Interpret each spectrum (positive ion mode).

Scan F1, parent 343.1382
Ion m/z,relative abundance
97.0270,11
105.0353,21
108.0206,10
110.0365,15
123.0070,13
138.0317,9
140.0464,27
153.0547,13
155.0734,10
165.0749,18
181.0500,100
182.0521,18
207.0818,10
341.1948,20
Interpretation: C16H23O8+; most likely C16H22O8 as [M+H]+. No structure assigned. A better scan would help confirm this. Confidence 0.72. Elutes at 187 s.

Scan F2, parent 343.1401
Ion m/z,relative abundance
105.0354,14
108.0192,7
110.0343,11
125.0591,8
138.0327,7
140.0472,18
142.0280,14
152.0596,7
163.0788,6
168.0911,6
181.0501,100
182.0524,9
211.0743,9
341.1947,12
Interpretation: Best ion formula, uncertain: C16H23O8+. A better scan would help confirm this. Confidence 0.77. Elutes at 189 s.

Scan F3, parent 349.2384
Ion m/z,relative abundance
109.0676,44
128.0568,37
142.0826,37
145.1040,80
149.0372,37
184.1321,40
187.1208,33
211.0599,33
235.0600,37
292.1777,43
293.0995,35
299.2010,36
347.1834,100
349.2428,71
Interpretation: Best ion formula, uncertain: C21H33O4+. Elutes at 247 s.

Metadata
Source given for the study: LapTop
Acquired on: maXis
Study design: 47 runs from 96-well plate positions, measured on a maXis instrument.
Title: LapTop v2
